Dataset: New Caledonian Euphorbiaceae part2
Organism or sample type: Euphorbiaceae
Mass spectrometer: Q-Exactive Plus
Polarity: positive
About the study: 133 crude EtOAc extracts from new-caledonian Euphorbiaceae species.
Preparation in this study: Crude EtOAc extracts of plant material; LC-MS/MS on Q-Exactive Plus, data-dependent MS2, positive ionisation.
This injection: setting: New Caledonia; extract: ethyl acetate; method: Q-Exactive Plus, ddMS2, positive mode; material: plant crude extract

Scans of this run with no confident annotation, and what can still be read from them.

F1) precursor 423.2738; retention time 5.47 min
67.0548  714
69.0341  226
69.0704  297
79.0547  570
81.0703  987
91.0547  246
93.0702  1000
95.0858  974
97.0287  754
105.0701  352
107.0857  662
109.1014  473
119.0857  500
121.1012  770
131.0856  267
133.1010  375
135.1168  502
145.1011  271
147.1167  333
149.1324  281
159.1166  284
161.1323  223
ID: Small ions: 161.1323 C12H17+, 159.1166 C12H15+, 149.1324 C11H17+, 145.1011 C11H13+, 131.0856 C10H11+, 119.0857 C9H11+, 109.1014 C8H13+, 107.0857 C8H11+, 105.0701 C8H9+, 97.0287 C5H5O2+, 95.0858 C7H11+, 93.0702 C7H9+, 91.0547 C7H7+, 81.0703 C6H9+, 79.0547 C6H7+, 69.0704 C5H9+, 69.0341 C4H5O+, 67.0548 C5H7+. No confident formula. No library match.

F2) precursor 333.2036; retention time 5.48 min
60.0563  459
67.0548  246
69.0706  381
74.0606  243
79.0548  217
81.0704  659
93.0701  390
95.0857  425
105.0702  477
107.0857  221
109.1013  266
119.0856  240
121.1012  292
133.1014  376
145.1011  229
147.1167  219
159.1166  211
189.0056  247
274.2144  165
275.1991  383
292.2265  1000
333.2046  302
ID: Small ions: 119.0856 C9H11+, 109.1013 C8H13+, 107.0857 C8H11+, 105.0702 C8H9+, 95.0857 C7H11+, 93.0701 C7H9+, 81.0704 C6H9+, 79.0548 C6H7+, 74.0606 C3H8NO+, 69.0706 C5H9+, 67.0548 C5H7+. No confident formula. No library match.

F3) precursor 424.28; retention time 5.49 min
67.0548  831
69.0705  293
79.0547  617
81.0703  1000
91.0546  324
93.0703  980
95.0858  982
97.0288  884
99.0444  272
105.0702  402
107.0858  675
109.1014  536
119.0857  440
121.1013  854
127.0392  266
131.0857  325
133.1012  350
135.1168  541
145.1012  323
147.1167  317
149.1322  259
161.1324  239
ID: Small ions: 161.1324 C12H17+, 149.1322 C11H17+, 145.1012 C11H13+, 131.0857 C10H11+, 127.0392 C6H7O3+, 119.0857 C9H11+, 109.1014 C8H13+, 107.0858 C8H11+, 105.0702 C8H9+, 99.0444 C5H7O2+, 97.0288 C5H5O2+, 95.0858 C7H11+, 93.0703 C7H9+, 91.0546 C7H7+, 81.0703 C6H9+, 79.0547 C6H7+, 69.0705 C5H9+, 67.0548 C5H7+. No confident formula. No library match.

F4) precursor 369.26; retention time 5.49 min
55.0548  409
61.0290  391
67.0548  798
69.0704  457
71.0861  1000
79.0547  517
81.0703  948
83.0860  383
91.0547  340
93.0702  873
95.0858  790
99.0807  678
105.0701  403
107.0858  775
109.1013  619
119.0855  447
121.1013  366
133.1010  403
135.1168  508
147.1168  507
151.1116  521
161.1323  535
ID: Small ions: 161.1323 C12H17+, 119.0855 C9H11+, 109.1013 C8H13+, 107.0858 C8H11+, 105.0701 C8H9+, 99.0807 C6H11O+, 95.0858 C7H11+, 93.0702 C7H9+, 91.0547 C7H7+, 83.0860 C6H11+, 81.0703 C6H9+, 79.0547 C6H7+, 71.0861 C5H11+, 69.0704 C5H9+, 67.0548 C5H7+, 61.0290 C2H5O2+, 55.0548 C4H7+. No confident formula. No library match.

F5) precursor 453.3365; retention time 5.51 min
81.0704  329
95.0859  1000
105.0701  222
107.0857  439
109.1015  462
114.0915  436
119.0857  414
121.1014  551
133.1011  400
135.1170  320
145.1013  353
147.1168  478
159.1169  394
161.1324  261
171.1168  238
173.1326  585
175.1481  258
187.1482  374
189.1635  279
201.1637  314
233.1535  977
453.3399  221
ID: Small ions: 173.1326 C13H17+, 171.1168 C13H15+, 161.1324 C12H17+, 159.1169 C12H15+, 145.1013 C11H13+, 119.0857 C9H11+, 114.0915 C6H12NO+, 109.1015 C8H13+, 107.0857 C8H11+, 105.0701 C8H9+, 95.0859 C7H11+, 81.0704 C6H9+. No confident formula. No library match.

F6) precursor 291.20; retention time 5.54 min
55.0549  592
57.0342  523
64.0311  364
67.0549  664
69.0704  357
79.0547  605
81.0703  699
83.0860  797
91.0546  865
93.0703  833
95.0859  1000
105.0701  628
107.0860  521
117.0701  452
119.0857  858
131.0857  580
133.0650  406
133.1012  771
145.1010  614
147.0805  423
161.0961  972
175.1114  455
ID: Small ions: 91.0546 C7H7+, 83.0860 C6H11+, 81.0703 C6H9+, 79.0547 C6H7+, 69.0704 C5H9+, 67.0549 C5H7+, 57.0342 C3H5O+, 55.0549 C4H7+. No confident formula. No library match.

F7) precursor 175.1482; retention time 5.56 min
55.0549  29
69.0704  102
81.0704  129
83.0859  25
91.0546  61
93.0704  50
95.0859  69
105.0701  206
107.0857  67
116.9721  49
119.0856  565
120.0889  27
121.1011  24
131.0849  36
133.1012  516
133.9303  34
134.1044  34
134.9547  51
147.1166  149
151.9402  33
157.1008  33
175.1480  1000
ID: Small ions: 119.0856 C9H11+, 107.0857 C8H11+, 105.0701 C8H9+, 95.0859 C7H11+, 93.0704 C7H9+, 91.0546 C7H7+, 81.0704 C6H9+, 69.0704 C5H9+, 55.0549 C4H7+. No confident formula. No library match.

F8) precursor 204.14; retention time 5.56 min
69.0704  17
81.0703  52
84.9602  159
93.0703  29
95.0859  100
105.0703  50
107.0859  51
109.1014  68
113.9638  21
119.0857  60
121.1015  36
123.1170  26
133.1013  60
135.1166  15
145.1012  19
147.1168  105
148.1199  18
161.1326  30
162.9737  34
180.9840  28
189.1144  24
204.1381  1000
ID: Small ions: 161.1326 C12H17+, 145.1012 C11H13+, 123.1170 C9H15+, 119.0857 C9H11+, 109.1014 C8H13+, 107.0859 C8H11+, 105.0703 C8H9+, 95.0859 C7H11+, 93.0703 C7H9+, 81.0703 C6H9+, 69.0704 C5H9+. No confident formula. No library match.

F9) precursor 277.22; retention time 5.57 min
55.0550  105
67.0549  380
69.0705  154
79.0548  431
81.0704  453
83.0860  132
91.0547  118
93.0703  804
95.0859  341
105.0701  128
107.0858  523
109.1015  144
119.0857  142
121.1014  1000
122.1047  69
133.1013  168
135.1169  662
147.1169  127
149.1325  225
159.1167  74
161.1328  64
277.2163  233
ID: Small ions: 69.0705 C5H9+, 67.0549 C5H7+, 55.0550 C4H7+. No confident formula. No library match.

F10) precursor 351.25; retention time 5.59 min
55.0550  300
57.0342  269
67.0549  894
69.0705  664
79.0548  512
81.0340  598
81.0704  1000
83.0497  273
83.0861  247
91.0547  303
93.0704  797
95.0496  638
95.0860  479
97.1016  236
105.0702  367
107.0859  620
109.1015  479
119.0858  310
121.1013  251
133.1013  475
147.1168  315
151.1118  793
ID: Small ions: 151.1118 C10H15O+, 119.0858 C9H11+, 109.1015 C8H13+, 107.0859 C8H11+, 105.0702 C8H9+, 97.1016 C7H13+, 95.0860 C7H11+, 95.0496 C6H7O+, 93.0704 C7H9+, 91.0547 C7H7+, 83.0861 C6H11+, 83.0497 C5H7O+, 81.0704 C6H9+, 81.0340 C5H5O+, 79.0548 C6H7+, 69.0705 C5H9+, 67.0549 C5H7+, 57.0342 C3H5O+, 55.0550 C4H7+. No confident formula. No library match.

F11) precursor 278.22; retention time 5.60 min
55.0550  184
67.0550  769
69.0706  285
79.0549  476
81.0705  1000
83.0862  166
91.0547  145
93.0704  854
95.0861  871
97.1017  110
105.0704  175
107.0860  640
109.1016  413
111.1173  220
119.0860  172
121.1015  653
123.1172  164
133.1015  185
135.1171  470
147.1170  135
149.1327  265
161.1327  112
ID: Best ion formula, uncertain: C18H29O2+. What was isolated is the M+1 isotope of that ion.

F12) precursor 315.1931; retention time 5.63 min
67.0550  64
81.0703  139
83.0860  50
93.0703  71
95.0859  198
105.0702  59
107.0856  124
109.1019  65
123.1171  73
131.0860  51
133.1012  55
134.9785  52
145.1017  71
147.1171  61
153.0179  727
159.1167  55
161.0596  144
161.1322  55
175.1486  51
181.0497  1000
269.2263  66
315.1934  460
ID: Small ions: 161.1322 C12H17+, 159.1167 C12H15+, 145.1017 C11H13+, 131.0860 C10H11+, 123.1171 C9H15+, 109.1019 C8H13+, 107.0856 C8H11+, 105.0702 C8H9+, 95.0859 C7H11+, 93.0703 C7H9+, 83.0860 C6H11+, 81.0703 C6H9+, 67.0550 C5H7+. No confident formula. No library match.

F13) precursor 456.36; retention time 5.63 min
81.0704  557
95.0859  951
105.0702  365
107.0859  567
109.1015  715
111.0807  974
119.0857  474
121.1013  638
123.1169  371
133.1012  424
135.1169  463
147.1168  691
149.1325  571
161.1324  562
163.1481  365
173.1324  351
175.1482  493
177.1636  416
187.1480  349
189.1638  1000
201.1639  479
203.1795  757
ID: Small ions: 173.1324 C13H17+, 163.1481 C12H19+, 161.1324 C12H17+, 149.1325 C11H17+, 123.1169 C9H15+, 119.0857 C9H11+, 111.0807 C7H11O+, 109.1015 C8H13+, 107.0859 C8H11+, 105.0702 C8H9+, 95.0859 C7H11+, 81.0704 C6H9+. No confident formula. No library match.

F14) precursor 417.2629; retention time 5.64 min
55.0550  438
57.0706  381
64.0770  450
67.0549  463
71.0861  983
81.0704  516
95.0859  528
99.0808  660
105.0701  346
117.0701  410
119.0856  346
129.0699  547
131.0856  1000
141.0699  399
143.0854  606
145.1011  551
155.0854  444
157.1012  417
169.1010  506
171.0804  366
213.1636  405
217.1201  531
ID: Small ions: 169.1010 C13H13+, 157.1012 C12H13+, 155.0854 C12H11+, 145.1011 C11H13+, 143.0854 C11H11+, 141.0699 C11H9+, 131.0856 C10H11+, 129.0699 C10H9+, 119.0856 C9H11+, 117.0701 C9H9+, 105.0701 C8H9+, 99.0808 C6H11O+, 95.0859 C7H11+, 81.0704 C6H9+, 71.0861 C5H11+, 67.0549 C5H7+, 57.0706 C4H9+, 55.0550 C4H7+. No confident formula. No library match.

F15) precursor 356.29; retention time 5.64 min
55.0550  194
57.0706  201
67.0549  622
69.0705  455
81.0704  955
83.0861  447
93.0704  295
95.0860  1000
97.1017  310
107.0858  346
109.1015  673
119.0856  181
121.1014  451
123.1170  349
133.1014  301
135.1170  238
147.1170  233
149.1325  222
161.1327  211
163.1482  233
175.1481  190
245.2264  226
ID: Small ions: 163.1482 C12H19+, 149.1325 C11H17+, 123.1170 C9H15+, 119.0856 C9H11+, 109.1015 C8H13+, 107.0858 C8H11+, 97.1017 C7H13+, 95.0860 C7H11+, 93.0704 C7H9+, 83.0861 C6H11+, 81.0704 C6H9+, 69.0705 C5H9+, 67.0549 C5H7+, 57.0706 C4H9+, 55.0550 C4H7+. No confident formula. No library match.

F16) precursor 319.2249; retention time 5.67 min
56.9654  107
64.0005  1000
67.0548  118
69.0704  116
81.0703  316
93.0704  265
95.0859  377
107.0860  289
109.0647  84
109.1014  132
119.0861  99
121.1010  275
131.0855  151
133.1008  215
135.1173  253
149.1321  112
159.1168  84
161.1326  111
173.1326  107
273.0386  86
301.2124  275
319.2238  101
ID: Small ions: 173.1326 C13H17+, 161.1326 C12H17+, 159.1168 C12H15+, 131.0855 C10H11+, 119.0861 C9H11+, 109.1014 C8H13+, 109.0647 C7H9O+, 107.0860 C8H11+, 95.0859 C7H11+, 93.0704 C7H9+, 81.0703 C6H9+, 69.0704 C5H9+, 67.0548 C5H7+. No confident formula. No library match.

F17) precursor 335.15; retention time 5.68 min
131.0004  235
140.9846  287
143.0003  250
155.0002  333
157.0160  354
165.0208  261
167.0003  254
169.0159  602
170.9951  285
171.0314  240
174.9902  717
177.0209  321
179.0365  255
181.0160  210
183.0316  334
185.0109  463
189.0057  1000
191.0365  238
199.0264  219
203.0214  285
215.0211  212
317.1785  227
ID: Reads as nickel adduct ion (NiC16H27N3O+).

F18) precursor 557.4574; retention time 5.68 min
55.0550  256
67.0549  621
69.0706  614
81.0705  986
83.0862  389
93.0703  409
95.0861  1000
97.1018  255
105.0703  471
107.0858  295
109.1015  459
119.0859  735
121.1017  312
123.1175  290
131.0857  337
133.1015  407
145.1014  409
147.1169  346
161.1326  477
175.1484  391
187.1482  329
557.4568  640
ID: Small ions: 161.1326 C12H17+, 145.1014 C11H13+, 131.0857 C10H11+, 123.1175 C9H15+, 119.0859 C9H11+, 109.1015 C8H13+, 107.0858 C8H11+, 105.0703 C8H9+, 97.1018 C7H13+, 95.0861 C7H11+, 93.0703 C7H9+, 83.0862 C6H11+, 81.0705 C6H9+, 69.0706 C5H9+, 67.0549 C5H7+. No confident formula. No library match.

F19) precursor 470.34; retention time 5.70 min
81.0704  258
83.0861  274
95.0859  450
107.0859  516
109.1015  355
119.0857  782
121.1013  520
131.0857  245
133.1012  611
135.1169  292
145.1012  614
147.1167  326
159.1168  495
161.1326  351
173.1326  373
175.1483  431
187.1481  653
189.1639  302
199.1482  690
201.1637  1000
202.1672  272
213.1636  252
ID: Small ions: 173.1326 C13H17+, 161.1326 C12H17+, 159.1168 C12H15+, 145.1012 C11H13+, 131.0857 C10H11+, 119.0857 C9H11+, 109.1015 C8H13+, 107.0859 C8H11+, 95.0859 C7H11+, 83.0861 C6H11+, 81.0704 C6H9+. No confident formula. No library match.

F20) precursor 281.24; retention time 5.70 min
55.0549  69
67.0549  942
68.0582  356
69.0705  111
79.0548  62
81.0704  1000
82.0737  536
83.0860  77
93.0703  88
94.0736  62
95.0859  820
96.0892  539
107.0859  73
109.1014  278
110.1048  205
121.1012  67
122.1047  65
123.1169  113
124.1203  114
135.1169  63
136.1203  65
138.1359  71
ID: Small ions: 81.0704 C6H9+, 79.0548 C6H7+, 69.0705 C5H9+, 67.0549 C5H7+, 55.0549 C4H7+. No confident formula. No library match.

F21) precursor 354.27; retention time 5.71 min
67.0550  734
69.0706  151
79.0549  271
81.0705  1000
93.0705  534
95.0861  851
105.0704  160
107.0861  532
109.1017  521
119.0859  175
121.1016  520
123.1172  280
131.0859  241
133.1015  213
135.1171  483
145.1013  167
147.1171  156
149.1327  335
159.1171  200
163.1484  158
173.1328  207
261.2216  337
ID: Small ions: 149.1327 C11H17+, 145.1013 C11H13+, 131.0859 C10H11+, 123.1172 C9H15+, 119.0859 C9H11+, 109.1017 C8H13+, 107.0861 C8H11+, 105.0704 C8H9+, 95.0861 C7H11+, 93.0705 C7H9+, 81.0705 C6H9+, 79.0549 C6H7+, 69.0706 C5H9+, 67.0550 C5H7+. No confident formula. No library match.

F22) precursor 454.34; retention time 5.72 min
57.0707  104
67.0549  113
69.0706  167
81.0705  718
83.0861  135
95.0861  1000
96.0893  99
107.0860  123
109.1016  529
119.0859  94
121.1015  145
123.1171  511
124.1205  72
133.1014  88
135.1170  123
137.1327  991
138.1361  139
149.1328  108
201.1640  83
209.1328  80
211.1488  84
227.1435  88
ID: Best ion formula, uncertain: C30H45O3+. What was isolated is the M+1 isotope of that ion.
